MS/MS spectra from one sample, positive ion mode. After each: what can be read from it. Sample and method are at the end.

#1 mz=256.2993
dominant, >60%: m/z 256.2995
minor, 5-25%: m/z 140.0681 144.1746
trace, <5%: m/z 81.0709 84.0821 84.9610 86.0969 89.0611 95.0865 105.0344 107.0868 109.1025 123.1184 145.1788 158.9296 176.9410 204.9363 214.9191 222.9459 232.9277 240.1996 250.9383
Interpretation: Ion formula C17H38N+; adduct and structure open. This scan alone may not settle the call. RT = 4.4 min

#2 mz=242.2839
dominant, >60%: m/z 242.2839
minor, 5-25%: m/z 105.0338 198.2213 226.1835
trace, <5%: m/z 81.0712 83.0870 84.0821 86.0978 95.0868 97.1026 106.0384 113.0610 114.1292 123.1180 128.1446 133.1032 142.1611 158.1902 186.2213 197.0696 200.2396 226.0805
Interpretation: Ion formula C16H36N+; adduct and structure open. This scan alone may not settle the call. RT = 4.4 min

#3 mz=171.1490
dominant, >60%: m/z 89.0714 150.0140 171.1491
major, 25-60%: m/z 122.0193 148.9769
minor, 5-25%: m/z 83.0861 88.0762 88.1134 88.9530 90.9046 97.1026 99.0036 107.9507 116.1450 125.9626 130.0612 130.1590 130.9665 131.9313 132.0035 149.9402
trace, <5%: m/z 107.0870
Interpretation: Tentative composition C9H19N2O+. Another ion of the same compound would help confirm this. Much of the strong signal is not assigned to this ion. RT = 4.4 min

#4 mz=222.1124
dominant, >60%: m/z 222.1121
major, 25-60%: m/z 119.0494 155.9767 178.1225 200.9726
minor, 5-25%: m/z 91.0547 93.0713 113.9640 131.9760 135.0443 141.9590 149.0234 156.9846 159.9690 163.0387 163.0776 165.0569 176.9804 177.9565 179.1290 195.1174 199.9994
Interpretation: Ion formula C12H16NO3+; adduct and structure open. RT = 4.5 min

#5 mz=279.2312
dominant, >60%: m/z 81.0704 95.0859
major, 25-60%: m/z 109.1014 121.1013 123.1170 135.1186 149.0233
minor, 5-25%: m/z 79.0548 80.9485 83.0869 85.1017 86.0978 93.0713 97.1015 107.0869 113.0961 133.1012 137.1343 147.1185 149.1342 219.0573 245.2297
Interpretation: By mass alone: 133.1012 C10H13+, 123.1170 C9H15+, 121.1013 C9H13+, 109.1014 C8H13+, 107.0869 C8H11+, 97.1015 C7H13+, 95.0859 C7H11+, 93.0713 C7H9+, 86.0978 C5H12N+, 85.1017 C6H13+, 83.0869 C6H11+, 81.0704 C6H9+, 79.0548 C6H7+. RT = 4.5 min

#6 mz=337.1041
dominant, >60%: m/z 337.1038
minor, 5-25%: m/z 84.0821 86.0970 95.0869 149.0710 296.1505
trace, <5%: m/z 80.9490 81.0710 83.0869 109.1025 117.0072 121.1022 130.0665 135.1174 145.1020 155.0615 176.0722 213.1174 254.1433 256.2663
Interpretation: By mass alone: 145.1020 C11H13+, 135.1174 C10H15+, 130.0665 C9H8N+, 121.1022 C9H13+, 109.1025 C8H13+, 95.0869 C7H11+, 86.0970 C5H12N+, 84.0821 C5H10N+, 83.0869 C6H11+, 81.0710 C6H9+. RT = 4.5 min

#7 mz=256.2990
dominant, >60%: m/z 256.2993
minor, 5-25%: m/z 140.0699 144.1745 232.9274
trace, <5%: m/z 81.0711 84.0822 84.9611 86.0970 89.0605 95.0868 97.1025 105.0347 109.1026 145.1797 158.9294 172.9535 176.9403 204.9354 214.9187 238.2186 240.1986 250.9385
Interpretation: Tentative composition C17H38N+. The call may need more than this one scan. RT = 4.5 min

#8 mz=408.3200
dominant, >60%: m/z 408.3216 [precursor]
major, 25-60%: m/z 95.0608 [C5H7N2+] 112.0871 [C5H10N3+]
minor, 5-25%: m/z 81.0705 [C6H9+] 84.0813 [C5H10N+] 86.0969 [C5H12N+] 391.2961 [C23H39N2O3+ loss of NH3]
trace, <5%: m/z 80.9490 83.0613 [C4H7N2+] 95.0867 [C7H11+] 97.0663 98.9854 110.0723 [C5H8N3+] 113.0361 [C4H5N2O2+] 113.0914 114.0678 123.1178 141.1287 [C9H17O+] 252.1737 317.2354 379.2984 392.3023
Interpretation: Likely formula C23H41N3O3 ([M+H]+, ion C23H42N3O3+). Estimated probability 0.83. RT = 4.5 min.
Chance of each structure for C23H41N3O3 [M+H]+: CCCCCCCCCCCCCCCCC(=O)NC(Cc1ncc[nH]1)C(=O)O 7%; 2-(heptadecanoylamino)-3-(1H-imidazol-5-yl)propanoic acid, CCCCCCCCCCCCCCCCC(=O)NC(Cc1cnc[nH]1)C(=O)O (in silico) 3%; not listed 90%

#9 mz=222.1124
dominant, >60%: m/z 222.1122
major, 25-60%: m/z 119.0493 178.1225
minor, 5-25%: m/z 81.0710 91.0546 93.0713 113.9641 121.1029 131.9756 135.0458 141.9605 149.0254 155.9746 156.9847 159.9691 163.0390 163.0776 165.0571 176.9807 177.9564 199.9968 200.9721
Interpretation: Ion formula C12H16NO3+; adduct and structure open. RT = 4.5 min

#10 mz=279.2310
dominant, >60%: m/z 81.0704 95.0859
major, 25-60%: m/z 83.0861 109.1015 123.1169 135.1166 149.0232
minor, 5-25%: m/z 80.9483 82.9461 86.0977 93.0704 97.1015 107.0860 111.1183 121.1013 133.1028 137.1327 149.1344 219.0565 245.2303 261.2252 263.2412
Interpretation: By mass alone: 137.1327 C10H17+, 123.1169 C9H15+, 121.1013 C9H13+, 111.1183 C8H15+, 109.1015 C8H13+, 107.0860 C8H11+, 97.1015 C7H13+, 95.0859 C7H11+, 93.0704 C7H9+, 86.0977 C5H12N+, 83.0861 C6H11+, 81.0704 C6H9+. RT = 4.6 min

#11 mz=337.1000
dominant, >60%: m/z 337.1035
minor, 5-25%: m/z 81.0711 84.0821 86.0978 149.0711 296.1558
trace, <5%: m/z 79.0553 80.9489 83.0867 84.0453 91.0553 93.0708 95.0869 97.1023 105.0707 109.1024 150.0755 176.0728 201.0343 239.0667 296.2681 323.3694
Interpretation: By mass alone: 109.1024 C8H13+, 105.0707 C8H9+, 97.1023 C7H13+, 95.0869 C7H11+, 93.0708 C7H9+, 91.0553 C7H7+, 86.0978 C5H12N+, 84.0821 C5H10N+, 84.0453 C4H6NO+, 83.0867 C6H11+, 81.0711 C6H9+, 79.0553 C6H7+. RT = 4.6 min

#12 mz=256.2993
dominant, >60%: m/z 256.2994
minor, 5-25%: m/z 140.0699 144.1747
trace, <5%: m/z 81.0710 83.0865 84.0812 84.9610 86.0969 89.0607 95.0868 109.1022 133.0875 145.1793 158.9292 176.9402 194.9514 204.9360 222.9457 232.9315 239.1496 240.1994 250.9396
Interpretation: Ion formula C17H38N+; adduct and structure open. This scan alone may not settle the call. RT = 4.6 min

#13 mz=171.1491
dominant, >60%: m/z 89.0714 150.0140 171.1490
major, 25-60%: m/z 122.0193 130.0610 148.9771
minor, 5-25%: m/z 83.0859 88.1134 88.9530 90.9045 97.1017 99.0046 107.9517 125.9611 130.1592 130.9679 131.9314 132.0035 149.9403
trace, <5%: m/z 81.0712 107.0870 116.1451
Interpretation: Tentative composition C9H19N2O+. The call may need more than this one scan. Much of the strong signal is not assigned to this ion. RT = 4.6 min

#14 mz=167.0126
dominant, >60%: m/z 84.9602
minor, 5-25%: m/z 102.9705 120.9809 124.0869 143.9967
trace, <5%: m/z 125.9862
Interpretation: Reads as inorganic or metal-containing ion. Estimated probability 0.80. RT = 4.6 min

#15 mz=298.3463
dominant, >60%: m/z 298.3463 [precursor]
minor, 5-25%: m/z 186.2215 [C12H28N+]
trace, <5%: m/z 81.0706 83.0868 [C6H11+] 84.0819 85.1026 [C6H13+] 86.0970 [C5H12N+] 87.0453 89.0611 93.0709 95.0869 97.1027 [C7H13+] 102.1281 [C6H16N+] 109.1013 111.1177 133.0874 172.9539 187.2277 263.2405 283.1796
Interpretation: Tentative composition C20H44N+. Likely class: Organonitrogen compounds. Estimated probability 0.66. RT = 4.6 min

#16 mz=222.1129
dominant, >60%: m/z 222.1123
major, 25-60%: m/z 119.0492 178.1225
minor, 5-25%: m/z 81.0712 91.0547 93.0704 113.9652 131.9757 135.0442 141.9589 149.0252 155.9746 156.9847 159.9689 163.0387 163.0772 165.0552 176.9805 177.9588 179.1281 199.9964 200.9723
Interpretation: Ion formula C12H16NO3+; adduct and structure open. RT = 4.6 min

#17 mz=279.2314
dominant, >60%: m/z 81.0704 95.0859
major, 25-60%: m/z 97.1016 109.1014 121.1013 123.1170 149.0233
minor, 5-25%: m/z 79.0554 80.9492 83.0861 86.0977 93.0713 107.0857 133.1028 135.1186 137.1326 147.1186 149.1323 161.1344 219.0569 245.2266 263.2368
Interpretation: By mass alone: 137.1326 C10H17+, 133.1028 C10H13+, 123.1170 C9H15+, 121.1013 C9H13+, 109.1014 C8H13+, 107.0857 C8H11+, 97.1016 C7H13+, 95.0859 C7H11+, 93.0713 C7H9+, 86.0977 C5H12N+, 83.0861 C6H11+, 81.0704 C6H9+, 79.0554 C6H7+. RT = 4.6 min

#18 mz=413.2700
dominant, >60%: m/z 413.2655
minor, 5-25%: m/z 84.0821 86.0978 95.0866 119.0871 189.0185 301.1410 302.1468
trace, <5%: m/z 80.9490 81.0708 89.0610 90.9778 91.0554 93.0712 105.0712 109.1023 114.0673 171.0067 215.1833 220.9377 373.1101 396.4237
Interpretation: By mass alone: 119.0871 C9H11+, 109.1023 C8H13+, 105.0712 C8H9+, 95.0866 C7H11+, 93.0712 C7H9+, 91.0554 C7H7+, 89.0610 C4H9O2+, 86.0978 C5H12N+, 84.0821 C5H10N+, 81.0708 C6H9+. RT = 4.7 min

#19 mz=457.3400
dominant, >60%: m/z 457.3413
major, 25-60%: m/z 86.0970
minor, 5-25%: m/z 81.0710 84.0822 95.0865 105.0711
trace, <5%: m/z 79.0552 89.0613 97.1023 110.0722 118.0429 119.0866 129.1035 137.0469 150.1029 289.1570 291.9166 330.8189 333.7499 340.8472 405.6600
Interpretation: By mass alone: 129.1035 C6H13N2O+, 119.0866 C9H11+, 105.0711 C8H9+, 97.1023 C7H13+, 95.0865 C7H11+, 86.0970 C5H12N+, 84.0822 C5H10N+, 81.0710 C6H9+, 79.0552 C6H7+. Ranked ion formulas (unconfirmed): C28H45N2O3+ (72% of fragment height). RT = 4.7 min

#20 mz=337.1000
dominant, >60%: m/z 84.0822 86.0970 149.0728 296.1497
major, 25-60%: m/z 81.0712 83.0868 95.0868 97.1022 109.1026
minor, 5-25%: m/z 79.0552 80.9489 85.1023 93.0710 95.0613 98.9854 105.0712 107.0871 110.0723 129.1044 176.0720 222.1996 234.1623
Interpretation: By mass alone: 109.1026 C8H13+, 107.0871 C8H11+, 105.0712 C8H9+, 97.1022 C7H13+, 95.0868 C7H11+, 95.0613 C5H7N2+, 93.0710 C7H9+, 86.0970 C5H12N+, 85.1023 C6H13+, 84.0822 C5H10N+, 83.0868 C6H11+, 81.0712 C6H9+, 79.0552 C6H7+. RT = 4.7 min

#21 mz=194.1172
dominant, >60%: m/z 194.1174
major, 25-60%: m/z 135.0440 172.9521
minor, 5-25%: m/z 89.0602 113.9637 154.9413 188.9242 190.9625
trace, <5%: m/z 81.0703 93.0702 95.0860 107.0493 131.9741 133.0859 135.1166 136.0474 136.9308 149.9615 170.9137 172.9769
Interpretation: Tentative composition C11H16NO2+. This scan alone may not settle the call. RT = 4.8 min

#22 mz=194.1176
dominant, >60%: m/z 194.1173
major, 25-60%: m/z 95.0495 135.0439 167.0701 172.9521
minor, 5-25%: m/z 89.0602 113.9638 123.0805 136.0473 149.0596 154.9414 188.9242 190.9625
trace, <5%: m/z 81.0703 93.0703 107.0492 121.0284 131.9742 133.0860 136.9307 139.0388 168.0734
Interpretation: Ion formula C11H16NO2+; adduct and structure open. RT = 4.9 min

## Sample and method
Acquired on: Q Exactive
Run type: blank
Data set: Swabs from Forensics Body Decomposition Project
Keywords: Corpse, Swab, Decomposition
